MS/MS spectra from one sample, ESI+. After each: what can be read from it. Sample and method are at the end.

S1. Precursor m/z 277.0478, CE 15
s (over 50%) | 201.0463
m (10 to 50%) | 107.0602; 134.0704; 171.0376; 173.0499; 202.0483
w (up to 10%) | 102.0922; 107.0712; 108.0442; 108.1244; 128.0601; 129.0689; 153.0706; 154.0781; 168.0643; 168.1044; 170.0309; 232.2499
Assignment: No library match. No confident formula. Fragments with one fitting formula: 108.0442 C6H6NO+, 107.0602 C6H7N2+. Observed at 12.2 min.

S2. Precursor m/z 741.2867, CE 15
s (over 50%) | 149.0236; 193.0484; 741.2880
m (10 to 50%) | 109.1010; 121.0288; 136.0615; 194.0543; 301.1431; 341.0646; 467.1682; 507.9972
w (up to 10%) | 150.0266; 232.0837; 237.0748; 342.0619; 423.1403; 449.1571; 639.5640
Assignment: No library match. No confident formula. Fragments with one fitting formula: 136.0615 C5H6N5+, 109.1010 C8H13+. Commonly read as 136.0615 (protonated adenine), though other structures fit. The spectrum may be mixed. Observed at 13.0 min.

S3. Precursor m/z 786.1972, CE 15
s (over 50%) | 193.0491; 769.1699
m (10 to 50%) | 149.0235; 770.1746; 771.1788
w (up to 10%) | 121.0283 [C7H5O2+]; 150.0270; 194.0521; 237.0754; 341.0630; 385.0909 [C20H17O8+]
Assignment: Best ion formula, uncertain: C40H36NO16+. Observed at 12.9 min.

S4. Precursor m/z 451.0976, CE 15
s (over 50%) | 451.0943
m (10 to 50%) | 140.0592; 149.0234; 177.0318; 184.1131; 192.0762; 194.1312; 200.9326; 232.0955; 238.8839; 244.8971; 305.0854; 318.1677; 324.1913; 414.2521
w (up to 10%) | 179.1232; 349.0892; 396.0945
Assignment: The ion is C22H20NaO9+. This ion alone may not settle the call. Observed at 11.7 min.

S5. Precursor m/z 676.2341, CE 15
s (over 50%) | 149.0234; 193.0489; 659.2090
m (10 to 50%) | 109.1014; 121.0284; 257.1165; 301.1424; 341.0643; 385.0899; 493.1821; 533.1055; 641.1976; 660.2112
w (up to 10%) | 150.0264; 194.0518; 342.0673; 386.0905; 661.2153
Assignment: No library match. No confident formula. Fragments with one fitting formula: 109.1014 C8H13+. Observed at 13.1 min.

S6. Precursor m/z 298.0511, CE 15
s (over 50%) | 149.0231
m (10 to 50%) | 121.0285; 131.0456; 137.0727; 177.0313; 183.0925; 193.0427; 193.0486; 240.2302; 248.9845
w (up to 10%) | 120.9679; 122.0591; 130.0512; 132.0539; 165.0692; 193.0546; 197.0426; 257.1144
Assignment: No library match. No confident formula. Observed at 12.3 min.

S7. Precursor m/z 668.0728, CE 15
s (over 50%) | 136.0617 [C5H6N5+]
m (10 to 50%) | 410.0230; 508.0016; 604.0202
w (up to 10%) | 119.0356; 137.0625; 156.0646; 176.9951; 231.0442; 232.0804; 312.0487; 330.0576; 410.0316; 428.0292; 428.0381; 489.9937; 509.0044; 605.0150
Assignment: Best ion formula, uncertain: C17H29N5O17P3+. Observed at 11.6 min.
Candidates for C17H28N5O17P3 [M+H]+, with the chance of each: Nc1ncnc2c1ncn2C1OC(COP(=O)(O)OP(=O)(O)CP(=O)(O)OC2C(O)C(O)C(O)C(O)C2O)C(O)C1O (21%) | Nc1ncnc2c1ncn2C1OC(CO)C(CC2OC(CO)C(OP(=O)(O)O)C(OP(=O)(O)O)C2O)C1OP(=O)(O)O (13%) | not listed (66%)

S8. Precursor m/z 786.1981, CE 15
s (over 50%) | 193.0494; 769.1697
m (10 to 50%) | 149.0233; 769.1862; 770.1713 [C39H32NO16+]
w (up to 10%) | 121.0282 [C7H5O2+]; 150.0269; 194.0525; 194.0572; 340.0470; 341.0644 [C18H13O7+]; 385.0890; 771.1740
Assignment: Best ion formula, uncertain: C40H36NO16+. Observed at 11.8 min.

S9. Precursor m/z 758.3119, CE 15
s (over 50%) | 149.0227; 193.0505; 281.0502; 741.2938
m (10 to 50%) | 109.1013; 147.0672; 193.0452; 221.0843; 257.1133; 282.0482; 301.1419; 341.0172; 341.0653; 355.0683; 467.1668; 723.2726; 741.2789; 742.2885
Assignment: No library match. No confident formula. Fragments with one fitting formula: 109.1013 C8H13+. The spectrum may be mixed. Observed at 12.6 min.

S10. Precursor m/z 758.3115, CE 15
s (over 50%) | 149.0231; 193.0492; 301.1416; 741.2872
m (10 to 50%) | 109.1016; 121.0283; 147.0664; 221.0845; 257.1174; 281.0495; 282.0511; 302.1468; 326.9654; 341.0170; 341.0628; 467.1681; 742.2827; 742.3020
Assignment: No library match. No confident formula. Fragments with one fitting formula: 147.0664 C7H7N4+, 109.1016 C8H13+. Observed at 12.9 min.

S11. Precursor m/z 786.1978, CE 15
s (over 50%) | 193.0494; 769.1714
m (10 to 50%) | 149.0233; 194.0526; 770.1752
w (up to 10%) | 121.0283; 150.0269; 237.0743; 341.0601; 341.0674; 385.0929 [C20H17O8+]; 770.1907; 771.1650; 771.1843
Assignment: [M+NH4]+ of C40H32O16; best candidate, uncertain: O=C1OCCOC(=O)c2ccc(cc2)C(=O)OCCOC(=O)c2ccc(cc2)C(=O)OCCOC(=O)c2ccc(cc2)C(=O)OCCOC(=O)c2ccc1cc2. Observed at 12.6 min.
Candidates for C40H32O16 [M+NH4]+, with the chance of each: O=C1OCCOC(=O)c2ccc(cc2)C(=O)OCCOC(=O)c2ccc(cc2)C(=O)OCCOC(=O)c2ccc(cc2)C(=O)OCCOC(=O)c2ccc1cc2 (53%) | not listed (47%)

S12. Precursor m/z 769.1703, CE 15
s (over 50%) | 149.0237; 193.0492
m (10 to 50%) | 769.1708 [C40H33O16+ precursor]
w (up to 10%) | 121.0286 [C7H5O2+]; 150.0270; 194.0518; 237.0741; 341.0557; 341.0642; 385.0892; 386.0930; 550.1719
Assignment: [M+H]+ of C40H32O16; best candidate, uncertain: O=C1OCCOC(=O)c2ccc(cc2)C(=O)OCCOC(=O)c2ccc(cc2)C(=O)OCCOC(=O)c2ccc(cc2)C(=O)OCCOC(=O)c2ccc1cc2. Observed at 13.0 min.
Candidates for C40H32O16 [M+H]+, with the chance of each: O=C1OCCOC(=O)c2ccc(cc2)C(=O)OCCOC(=O)c2ccc(cc2)C(=O)OCCOC(=O)c2ccc(cc2)C(=O)OCCOC(=O)c2ccc1cc2 (54%) | not listed (46%)

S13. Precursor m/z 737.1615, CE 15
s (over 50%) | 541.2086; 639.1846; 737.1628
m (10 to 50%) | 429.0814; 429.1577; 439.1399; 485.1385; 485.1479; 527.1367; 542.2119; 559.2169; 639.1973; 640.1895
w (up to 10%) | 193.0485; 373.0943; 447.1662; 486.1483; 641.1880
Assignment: Best ion formula, uncertain: C22H44N4NaO14P2S2+. This ion alone may not settle the call. Observed at 11.7 min.

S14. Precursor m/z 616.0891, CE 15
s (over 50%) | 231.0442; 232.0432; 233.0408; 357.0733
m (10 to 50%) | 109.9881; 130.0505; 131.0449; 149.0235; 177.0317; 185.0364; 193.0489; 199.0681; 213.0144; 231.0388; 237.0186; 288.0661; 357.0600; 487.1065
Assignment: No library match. No confident formula. Observed at 12.9 min.

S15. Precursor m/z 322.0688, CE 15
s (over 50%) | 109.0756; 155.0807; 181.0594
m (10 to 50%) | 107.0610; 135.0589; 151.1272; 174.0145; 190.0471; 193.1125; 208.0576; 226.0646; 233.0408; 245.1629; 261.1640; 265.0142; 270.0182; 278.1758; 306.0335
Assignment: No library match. No confident formula. Fragments with one fitting formula: 109.0756 C6H9N2+. Observed at 11.9 min.

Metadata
Acquired on: Waters SYNAPT G2-S
